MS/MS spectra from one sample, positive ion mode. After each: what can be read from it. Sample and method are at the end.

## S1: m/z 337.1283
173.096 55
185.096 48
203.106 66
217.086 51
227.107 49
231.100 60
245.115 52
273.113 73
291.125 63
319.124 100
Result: Ion C17H21O7+, likely [M+H]+ of C17H20O7; structure open. It comes off at 3.2 min.
Assigned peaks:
  273.113 = C16H17O4+ loss of CH2O2 + H2O
  227.107 = C15H15O2+
  217.086 = C13H13O3+
  185.096 = C13H13O+
  173.096 = C12H13O+
Chance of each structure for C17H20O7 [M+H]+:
  3-epi-Dihydroscandenolide, CC(=O)OC1CC2OC2(C)CC2OC(=O)C(C)C2C2C=C1C(=O)O2, p=15%
  none of these, p=85%

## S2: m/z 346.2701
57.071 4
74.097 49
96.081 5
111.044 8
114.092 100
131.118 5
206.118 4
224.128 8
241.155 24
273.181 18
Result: Tentative composition C17H36N3O4+. Another ion of the same compound would help confirm this. It comes off at 3.2 min.
Assigned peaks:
  273.181 = C13H25N2O4+ loss of C4H11N
  131.118 = C6H15N2O+
  114.092 = C6H12NO+
  111.044 = C6H7O2+
  96.081 = C6H10N+
  74.097 = C4H12N+

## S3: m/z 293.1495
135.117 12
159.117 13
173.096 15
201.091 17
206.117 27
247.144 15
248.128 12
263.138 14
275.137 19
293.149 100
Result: Tentative composition C15H21N2O4+. A better scan would help confirm this. It comes off at 3.2 min.
Assigned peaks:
  293.149 = precursor
  248.128 = C14H18NO3+ loss of CH3NO
  206.117 = C12H16NO2+ loss of C3H5NO2
  201.091 = C13H13O2+ loss of C2H8N2O2
  173.096 = C12H13O+
  159.117 = C12H15+
  135.117 = C10H15+

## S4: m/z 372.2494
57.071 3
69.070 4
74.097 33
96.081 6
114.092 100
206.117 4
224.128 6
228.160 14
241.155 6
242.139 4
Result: Ion C18H34N3O5+, likely [M+H]+ of C18H33N3O5; structure open. Class: Fatty Acyls. A better scan would help confirm this. It comes off at 3.2 min.
Assigned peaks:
  242.139 = C12H20NO4+
  241.155 = C12H21N2O3+
  228.160 = C12H22NO3+
  114.092 = C6H12NO+
  96.081 = C6H10N+
  74.097 = C4H12N+
  69.070 = C5H9+

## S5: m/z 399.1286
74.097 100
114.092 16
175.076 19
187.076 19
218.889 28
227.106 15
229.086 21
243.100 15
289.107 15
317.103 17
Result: Ion C18H23O10+, likely [M+H]+ of C18H22O10; structure open. It comes off at 3.3 min.
Assigned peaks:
  317.103 = C17H17O6+ loss of CH6O4
  289.107 = C16H17O5+
  229.086 = C14H13O3+
  187.076 = C12H11O2+
  175.076 = C11H11O2+

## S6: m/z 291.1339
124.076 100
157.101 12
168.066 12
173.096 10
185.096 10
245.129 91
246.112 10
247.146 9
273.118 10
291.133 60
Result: Losses from the precursor: CH2O2 to 245.129. Candidate ion formulas, none certain: C15H19N2O4+ (score 0.92, explains 53%). Top candidate: [M+H]+ of C15H18N2O4. Under C15H19N2O4+: main product ions: 245.129 C14H17N2O2+, 185.096 C13H13O+, 173.096 C12H13O+, 168.066 C8H10NO3+, 157.101 C12H13+, 124.076 C7H10NO+. It comes off at 3.4 min.

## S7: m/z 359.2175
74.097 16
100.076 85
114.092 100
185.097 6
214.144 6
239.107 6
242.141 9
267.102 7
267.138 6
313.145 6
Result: Ion C17H31N2O6+, likely [M+H]+ of C17H30N2O6; structure open. A better scan would help confirm this. It comes off at 3.4 min.
Assigned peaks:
  214.144 = C11H20NO3+
  185.097 = C13H13O+
  114.092 = C6H12NO+
  100.076 = C5H10NO+
  74.097 = C4H12N+
Chance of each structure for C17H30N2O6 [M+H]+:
  O=C(O)CCCCNC(=O)CCCCCNC(=O)CCCCC(=O)O (in silico), p=16%
  none of these, p=84%

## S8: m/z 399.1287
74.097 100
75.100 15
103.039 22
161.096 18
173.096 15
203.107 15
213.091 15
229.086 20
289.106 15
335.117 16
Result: Tentative composition C18H23O10+. A better scan would help confirm this. It comes off at 3.4 min.
Assigned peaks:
  229.086 = C14H13O3+
  213.091 = C14H13O2+
  203.107 = C13H15O2+
  173.096 = C12H13O+
  161.096 = C11H13O+
  103.039 = C4H7O3+

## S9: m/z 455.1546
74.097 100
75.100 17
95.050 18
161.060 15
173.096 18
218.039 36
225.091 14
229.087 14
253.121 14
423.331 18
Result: Tentative composition C21H27O11+. Another ion of the same compound would help confirm this. It comes off at 3.4 min.

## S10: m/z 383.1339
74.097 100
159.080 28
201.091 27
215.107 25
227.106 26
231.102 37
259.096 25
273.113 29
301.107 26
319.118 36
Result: Ion C18H23O9+, likely [M+H]+ of C18H22O9; structure open. It comes off at 3.5 min.
Assigned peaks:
  319.118 = C17H19O6+ loss of CH2O2 + H2O
  273.113 = C16H17O4+
  259.096 = C15H15O4+
  231.102 = C14H15O3+
  215.107 = C14H15O2+
  201.091 = C13H13O2+
  159.080 = C11H11O+

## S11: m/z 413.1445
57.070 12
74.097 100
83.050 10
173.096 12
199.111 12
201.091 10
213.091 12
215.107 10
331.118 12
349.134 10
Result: Ion C19H25O10+, likely [M+H]+ of C19H24O10; structure open. Much of the strong signal is not assigned to this ion. It comes off at 3.5 min.

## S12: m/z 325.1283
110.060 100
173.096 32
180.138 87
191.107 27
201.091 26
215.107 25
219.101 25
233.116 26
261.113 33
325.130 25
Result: Ion C16H21O7+, likely [M+H]+ of C16H20O7; structure open. It comes off at 3.6 min.
Assigned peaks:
  325.130 = precursor
  261.113 = C15H17O4+ loss of CH2O2 + H2O
  215.107 = C14H15O2+
  201.091 = C13H13O2+
  191.107 = C12H15O2+
  173.096 = C12H13O+

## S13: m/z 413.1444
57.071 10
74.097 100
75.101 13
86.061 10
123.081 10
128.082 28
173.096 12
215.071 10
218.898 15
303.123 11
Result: Tentative composition C19H25O10+. Much of the strong signal is not assigned to this ion. It comes off at 3.6 min.

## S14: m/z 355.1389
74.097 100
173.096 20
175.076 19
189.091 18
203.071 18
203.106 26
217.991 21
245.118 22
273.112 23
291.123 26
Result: Ion C17H23O8+, likely [M+H]+ of C17H22O8; structure open. It comes off at 3.6 min.
Assigned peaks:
  291.123 = C16H19O5+ loss of CH2O2 + H2O
  273.112 = C16H17O4+ loss of CH6O4
  245.118 = C15H17O3+
  203.071 = C12H11O3+
  189.091 = C12H13O2+
  175.076 = C11H11O2+
  173.096 = C12H13O+

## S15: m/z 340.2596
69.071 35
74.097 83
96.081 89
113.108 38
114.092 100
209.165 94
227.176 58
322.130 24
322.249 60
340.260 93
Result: Likely O=C1CCCCCNC(=O)CCCCCNC(=O)CCCCCN1 (C18H33N3O3, [M+H]+). Class: Lactams. It comes off at 3.6 min.
Assigned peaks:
  340.260 = precursor
  322.249 = C18H32N3O2+ loss of H2O
  227.176 = C12H23N2O2+
  209.165 = C12H21N2O+
  114.092 = C6H12NO+
  113.108 = C6H13N2+
  96.081 = C6H10N+
  74.097 = C4H12N+
  69.071 = C5H9+
Chance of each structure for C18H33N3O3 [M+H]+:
  O=C1CCCCCNC(=O)CCCCCNC(=O)CCCCCN1, p=70%
  none of these, p=30%

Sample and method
Source given for the study: environmental samples
Acquired on: Q Exactive HF
Preparation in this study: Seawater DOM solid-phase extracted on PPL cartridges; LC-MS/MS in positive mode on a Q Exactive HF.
Setting: incubation experiment E1
Material: seawater dissolved organic matter
Method: LC-MS/MS positive mode, Q Exactive HF
Extract: PPL solid-phase extraction
Data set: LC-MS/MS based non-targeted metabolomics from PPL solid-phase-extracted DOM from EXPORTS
Keywords: DOM, LC-MS/MS
Repository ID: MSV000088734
